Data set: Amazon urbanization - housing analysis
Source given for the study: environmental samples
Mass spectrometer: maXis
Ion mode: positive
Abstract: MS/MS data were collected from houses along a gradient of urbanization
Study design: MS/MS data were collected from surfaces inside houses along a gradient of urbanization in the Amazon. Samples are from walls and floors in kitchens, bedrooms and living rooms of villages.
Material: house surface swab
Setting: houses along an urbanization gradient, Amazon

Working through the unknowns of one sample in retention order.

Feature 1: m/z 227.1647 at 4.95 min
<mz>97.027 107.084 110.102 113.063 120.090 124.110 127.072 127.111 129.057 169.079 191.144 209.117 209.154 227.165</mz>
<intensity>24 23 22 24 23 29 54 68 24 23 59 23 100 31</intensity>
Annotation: Tentative composition C13H23O3+. Much of the strong signal is not assigned to this ion.

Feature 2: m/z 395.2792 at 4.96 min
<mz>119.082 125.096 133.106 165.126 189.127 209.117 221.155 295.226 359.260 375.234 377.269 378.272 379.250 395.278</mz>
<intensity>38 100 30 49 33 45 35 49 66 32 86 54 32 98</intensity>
<ion>"" "C8H13O+" "" "C11H17O+" "C13H17O+" "C12H17O3+" "C14H21O2+" "C18H31O3+" "C23H35O3+ (loss of 2 H2O)" "" "C23H37O4+ (loss of H2O)" "" "C22H35O5+ (loss of CH4)" "C23H39O5+ precursor"</ion>
Annotation: Tentative composition C23H39O5+.

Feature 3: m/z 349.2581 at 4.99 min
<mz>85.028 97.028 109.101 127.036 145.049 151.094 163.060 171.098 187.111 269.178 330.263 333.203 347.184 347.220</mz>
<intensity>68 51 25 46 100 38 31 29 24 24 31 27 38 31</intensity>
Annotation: Tentative composition C18H37O6+.

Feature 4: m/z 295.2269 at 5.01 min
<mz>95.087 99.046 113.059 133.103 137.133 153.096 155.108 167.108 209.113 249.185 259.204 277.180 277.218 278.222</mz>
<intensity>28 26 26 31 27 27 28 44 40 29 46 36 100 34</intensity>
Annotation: The ion is C18H31O3+.

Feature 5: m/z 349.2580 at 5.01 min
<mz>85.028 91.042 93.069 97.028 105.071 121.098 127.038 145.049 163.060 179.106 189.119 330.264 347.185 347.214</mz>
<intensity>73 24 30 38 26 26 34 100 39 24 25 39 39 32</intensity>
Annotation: Tentative composition C18H37O6+.

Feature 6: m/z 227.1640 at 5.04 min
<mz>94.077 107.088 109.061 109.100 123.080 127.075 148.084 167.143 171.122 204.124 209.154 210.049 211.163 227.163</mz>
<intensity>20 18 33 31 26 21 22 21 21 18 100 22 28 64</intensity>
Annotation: Tentative composition C13H23O3+. Much of the strong signal is not assigned to this ion.

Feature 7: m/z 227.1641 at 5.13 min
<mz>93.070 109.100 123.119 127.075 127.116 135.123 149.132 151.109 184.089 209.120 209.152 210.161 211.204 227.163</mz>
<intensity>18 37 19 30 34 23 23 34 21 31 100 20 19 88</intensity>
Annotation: Tentative composition C13H23O3+. Much of the strong signal is not assigned to this ion.

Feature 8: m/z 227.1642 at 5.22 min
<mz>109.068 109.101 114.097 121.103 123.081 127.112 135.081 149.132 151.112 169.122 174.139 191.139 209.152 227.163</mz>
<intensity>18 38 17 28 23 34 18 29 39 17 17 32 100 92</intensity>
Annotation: The ion is C13H23O3+.

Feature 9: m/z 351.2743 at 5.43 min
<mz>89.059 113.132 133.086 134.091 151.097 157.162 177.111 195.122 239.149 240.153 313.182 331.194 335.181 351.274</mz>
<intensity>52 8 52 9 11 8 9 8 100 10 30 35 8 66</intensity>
<ion>"C4H9O2+" "C8H17+" "C6H13O3+" "" "C6H15O4+" "" "C8H17O4+" "C8H19O5+" "C10H23O6+" "" "" "" "" "C18H39O6+ precursor"</ion>
Annotation: Likely formula C18H38O6 ([M+H]+, ion C18H39O6+).
Chance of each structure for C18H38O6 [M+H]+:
- 3,6,9,12,15-Pentaoxatricosan-1-ol, CCCCCCCCOCCOCCOCCOCCOCCO: 45%
- CCCCCC(CC)OCCOCCOCCOCCOCCO: 3%
- CCCCC(CCC)OCCOCCOCCOCCOCCO: 3%
- not listed: 49%

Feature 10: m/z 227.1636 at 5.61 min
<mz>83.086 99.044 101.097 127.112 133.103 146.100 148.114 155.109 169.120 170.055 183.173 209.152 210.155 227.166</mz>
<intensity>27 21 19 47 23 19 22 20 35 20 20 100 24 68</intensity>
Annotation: Tentative composition C13H23O3+. Much of the strong signal is not assigned to this ion.

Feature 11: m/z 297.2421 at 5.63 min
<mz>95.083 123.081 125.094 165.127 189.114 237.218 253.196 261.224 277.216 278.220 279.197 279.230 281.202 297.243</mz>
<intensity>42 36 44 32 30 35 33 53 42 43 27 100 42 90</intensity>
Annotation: Tentative composition C18H33O3+. Much of the strong signal is not assigned to this ion.

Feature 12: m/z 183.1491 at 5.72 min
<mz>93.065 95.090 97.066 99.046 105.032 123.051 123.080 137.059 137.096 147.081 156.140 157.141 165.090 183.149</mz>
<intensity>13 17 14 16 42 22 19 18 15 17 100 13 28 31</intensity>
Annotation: Tentative composition C10H19N2O+. The call may need more than this one scan. Much of the strong signal is not assigned to this ion.

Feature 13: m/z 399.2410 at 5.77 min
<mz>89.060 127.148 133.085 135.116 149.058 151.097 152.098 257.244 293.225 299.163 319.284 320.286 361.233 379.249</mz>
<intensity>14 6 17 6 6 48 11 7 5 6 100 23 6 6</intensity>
<ion>"C4H9O2+" "C9H19+" "C6H13O3+" "C10H15+" "" "C6H15O4+" "" "" "" "" "C18H39O4+ (loss of SO3)" "" "" ""</ion>
Annotation: [M+H]+ of C18H38O7S; a weak lead is 2-[2-(2-dodecoxyethoxy)ethoxy]ethyl hydrogen sulfate, CCCCCCCCCCCCOCCOCCOCCOS(=O)(=O)O or something close to it. Likely class: Organic sulfuric acids and derivatives.
Chance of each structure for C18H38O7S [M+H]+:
- 2-[2-(2-dodecoxyethoxy)ethoxy]ethyl hydrogen sulfate, CCCCCCCCCCCCOCCOCCOCCOS(=O)(=O)O: 51%
- not listed: 49%

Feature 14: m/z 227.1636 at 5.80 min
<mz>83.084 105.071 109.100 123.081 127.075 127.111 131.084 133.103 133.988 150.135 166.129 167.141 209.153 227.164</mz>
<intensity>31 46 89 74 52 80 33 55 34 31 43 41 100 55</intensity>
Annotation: The ion is C13H23O3+.

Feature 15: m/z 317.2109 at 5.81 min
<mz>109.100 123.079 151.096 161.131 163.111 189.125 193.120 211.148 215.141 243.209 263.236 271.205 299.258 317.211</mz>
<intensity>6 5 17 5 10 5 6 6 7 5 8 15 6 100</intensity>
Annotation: Tentative composition C20H29O3+.
